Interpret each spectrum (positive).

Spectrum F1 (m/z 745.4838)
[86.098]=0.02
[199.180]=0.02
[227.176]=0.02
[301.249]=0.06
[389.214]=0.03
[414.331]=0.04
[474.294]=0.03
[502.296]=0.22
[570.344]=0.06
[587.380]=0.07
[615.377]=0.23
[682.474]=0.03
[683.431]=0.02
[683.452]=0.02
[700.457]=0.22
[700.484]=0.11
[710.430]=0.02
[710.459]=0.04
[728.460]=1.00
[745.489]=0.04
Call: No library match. Candidate ion formulas, none certain: C38H69N2O12+ (93% of fragment height). Neutral losses: NH3 to 728.460. Retention 475 s.

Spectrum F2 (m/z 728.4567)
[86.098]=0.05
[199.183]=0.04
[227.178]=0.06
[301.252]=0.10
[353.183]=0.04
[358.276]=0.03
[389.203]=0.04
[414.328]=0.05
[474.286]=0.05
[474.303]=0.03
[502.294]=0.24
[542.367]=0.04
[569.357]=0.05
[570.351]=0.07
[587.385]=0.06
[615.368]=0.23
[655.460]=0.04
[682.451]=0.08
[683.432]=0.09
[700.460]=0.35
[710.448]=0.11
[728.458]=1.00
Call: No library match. Candidate ion formulas, none certain: C45H62NO7+ (96% of fragment height). Neutral losses: H2O to 710.448, CO to 700.460, CH3NO to 683.432, CH2O2 to 682.451. Small ions: 86.098 C5H12N+. Retention 475 s.

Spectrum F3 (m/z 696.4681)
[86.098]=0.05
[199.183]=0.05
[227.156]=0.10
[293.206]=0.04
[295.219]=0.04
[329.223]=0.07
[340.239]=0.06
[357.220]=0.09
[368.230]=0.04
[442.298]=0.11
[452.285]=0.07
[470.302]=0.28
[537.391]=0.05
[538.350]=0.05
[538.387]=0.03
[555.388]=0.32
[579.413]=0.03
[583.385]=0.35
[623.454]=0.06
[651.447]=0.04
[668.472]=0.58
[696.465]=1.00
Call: Ion formula probably C33H71KNO11+. This ion alone may not settle the call. Retention 491 s.

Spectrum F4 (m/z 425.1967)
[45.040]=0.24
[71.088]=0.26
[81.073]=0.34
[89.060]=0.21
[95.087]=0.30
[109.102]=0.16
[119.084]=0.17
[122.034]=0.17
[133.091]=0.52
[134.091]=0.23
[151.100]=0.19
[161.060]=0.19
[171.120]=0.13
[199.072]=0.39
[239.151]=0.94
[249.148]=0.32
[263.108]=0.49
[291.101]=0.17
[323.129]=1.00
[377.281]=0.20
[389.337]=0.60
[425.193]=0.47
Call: Ion formula probably C25H29O6+. Retention 476 s.

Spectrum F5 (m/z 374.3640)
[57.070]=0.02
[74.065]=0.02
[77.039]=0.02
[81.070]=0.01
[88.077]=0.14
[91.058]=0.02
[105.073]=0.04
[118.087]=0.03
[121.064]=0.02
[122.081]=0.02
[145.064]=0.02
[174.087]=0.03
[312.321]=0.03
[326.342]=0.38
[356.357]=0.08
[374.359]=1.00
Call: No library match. Candidate ion formulas, none certain: C22H48NO3+ (64% of fragment height). If right, neutral C22H47NO3, [M+H]+. Under C22H48NO3+: fragments: 326.342 C21H44NO+, 122.081 C4H12NO3+, 118.087 C5H12NO2+, 88.077 C4H10NO+, 77.039 C6H5+, 57.070 C4H9+. Retention 478 s.

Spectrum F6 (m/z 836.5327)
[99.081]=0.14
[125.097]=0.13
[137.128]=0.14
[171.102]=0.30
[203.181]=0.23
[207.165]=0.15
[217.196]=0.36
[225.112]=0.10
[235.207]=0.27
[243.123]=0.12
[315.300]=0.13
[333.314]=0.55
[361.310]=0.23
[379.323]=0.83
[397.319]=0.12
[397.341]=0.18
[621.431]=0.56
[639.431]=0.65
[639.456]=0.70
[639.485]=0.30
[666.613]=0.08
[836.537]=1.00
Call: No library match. Formula: undetermined. Retention 485 s.

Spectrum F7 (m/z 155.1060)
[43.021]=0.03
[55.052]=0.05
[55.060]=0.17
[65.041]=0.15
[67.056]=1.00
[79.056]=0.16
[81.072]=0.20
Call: Ion formula probably C9H15O2+. This ion alone may not settle the call. Much of the strong signal is not assigned to this ion. Retention 481 s.

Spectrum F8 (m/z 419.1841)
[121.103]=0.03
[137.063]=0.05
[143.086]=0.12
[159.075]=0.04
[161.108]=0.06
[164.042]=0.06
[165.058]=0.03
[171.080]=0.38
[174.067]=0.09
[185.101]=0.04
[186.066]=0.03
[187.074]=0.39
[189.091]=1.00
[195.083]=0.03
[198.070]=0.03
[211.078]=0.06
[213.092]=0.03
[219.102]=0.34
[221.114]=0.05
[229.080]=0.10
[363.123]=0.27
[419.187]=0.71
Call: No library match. Candidate ion formulas, none certain: C18H31N2O7S+ (97% of fragment height). Neutral losses: C4H8 to 363.123. Small ions: 143.086 C11H11+. Retention 478 s.

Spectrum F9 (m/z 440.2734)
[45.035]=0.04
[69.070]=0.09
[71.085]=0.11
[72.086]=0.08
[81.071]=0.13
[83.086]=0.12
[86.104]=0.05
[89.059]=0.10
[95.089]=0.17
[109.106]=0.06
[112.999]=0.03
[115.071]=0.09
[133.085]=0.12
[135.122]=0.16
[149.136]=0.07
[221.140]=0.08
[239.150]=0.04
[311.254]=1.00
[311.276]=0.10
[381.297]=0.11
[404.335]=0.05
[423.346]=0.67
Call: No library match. Formula: undetermined. Small ions: 89.059 C4H9O2+, 83.086 C6H11+, 81.071 C6H9+, 71.085 C5H11+, 69.070 C5H9+. Retention 483 s.

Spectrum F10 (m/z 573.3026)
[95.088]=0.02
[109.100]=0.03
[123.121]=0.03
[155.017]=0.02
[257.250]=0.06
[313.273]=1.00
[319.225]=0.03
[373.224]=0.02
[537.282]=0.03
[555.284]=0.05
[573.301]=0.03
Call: Tentatively the lipid LPI 16:0 (C25H49O12P, [M+H]+). Retention 491 s.
Peak assignments: 573.301 = precursor | 313.273 = C19H37O3+ | 257.250 = C16H33O2+

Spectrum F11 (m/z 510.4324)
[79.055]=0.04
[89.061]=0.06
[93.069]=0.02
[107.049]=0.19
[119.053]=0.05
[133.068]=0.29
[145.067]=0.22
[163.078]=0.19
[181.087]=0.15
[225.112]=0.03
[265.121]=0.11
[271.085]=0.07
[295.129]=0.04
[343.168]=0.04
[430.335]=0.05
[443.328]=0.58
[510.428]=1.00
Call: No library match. Formula: undetermined. Small ions: 89.061 C4H9O2+, 79.055 C6H7+. Retention 476 s.

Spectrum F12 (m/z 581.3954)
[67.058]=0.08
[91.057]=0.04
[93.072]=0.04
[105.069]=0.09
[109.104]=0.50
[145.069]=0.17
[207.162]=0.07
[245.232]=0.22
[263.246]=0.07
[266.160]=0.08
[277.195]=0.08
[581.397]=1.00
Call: Ion formula probably C33H55O8+. The selected precursor is its M+2 isotope peak. Retention 481 s.

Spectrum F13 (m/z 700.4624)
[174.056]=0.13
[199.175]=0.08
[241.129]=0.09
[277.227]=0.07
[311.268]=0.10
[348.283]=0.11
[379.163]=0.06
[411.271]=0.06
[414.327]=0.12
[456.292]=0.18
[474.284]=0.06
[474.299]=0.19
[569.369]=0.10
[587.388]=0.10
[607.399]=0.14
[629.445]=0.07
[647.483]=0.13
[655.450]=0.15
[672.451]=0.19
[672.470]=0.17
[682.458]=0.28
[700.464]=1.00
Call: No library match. Formula: undetermined. Neutral losses: H2O to 682.458, CO to 672.470. Retention 485 s.

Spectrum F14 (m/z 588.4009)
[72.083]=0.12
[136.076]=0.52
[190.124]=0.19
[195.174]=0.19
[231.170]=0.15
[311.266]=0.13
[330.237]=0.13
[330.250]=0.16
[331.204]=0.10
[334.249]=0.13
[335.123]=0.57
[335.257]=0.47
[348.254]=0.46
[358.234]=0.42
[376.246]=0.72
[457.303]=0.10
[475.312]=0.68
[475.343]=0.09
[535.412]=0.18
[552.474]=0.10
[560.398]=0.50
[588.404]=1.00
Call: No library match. Candidate ion formulas, none certain: C33H54N3O6+ (86% of fragment height). Retention 488 s.

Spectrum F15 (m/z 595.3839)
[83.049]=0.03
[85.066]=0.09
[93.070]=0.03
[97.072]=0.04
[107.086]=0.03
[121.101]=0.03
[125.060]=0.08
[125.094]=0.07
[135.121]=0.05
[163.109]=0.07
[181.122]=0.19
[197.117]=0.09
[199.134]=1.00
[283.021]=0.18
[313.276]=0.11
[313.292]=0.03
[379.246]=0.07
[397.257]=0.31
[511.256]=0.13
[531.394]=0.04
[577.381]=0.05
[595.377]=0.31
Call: Likely formula C33H54O9 ([M+H]+, ion C33H55O9+). Retention 492 s.
Possible structures for C33H54O9 [M+H]+ (probability): CCC1CC2CCC(O2)C(C)C(=O)OC(CC)CC2CCC(O2)C(C)C(=O)OC(CC)CC2CCC(O2)C(C)C(=O)O1 (in silico), p=16% | something else, p=84%
Peak assignments: 577.381 = C33H53O8+ (loss of H2O) | 397.257 = C22H37O6+ (loss of C11H18O3) | 379.246 = C22H35O5+ | 313.276 = C19H37O3+ | 199.134 = C11H19O3+ | 197.117 = C11H17O3+ | 181.122 = C11H17O2+ | 125.060 = C7H9O2+ | 85.066 = C5H9O+

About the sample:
Source given for the study: unidentified soil organisms
Acquired on: TripleTOF 5600
Material: soil
Method: positive mode, TripleTOF 5600
Project: Nitrogen deposition soil samples
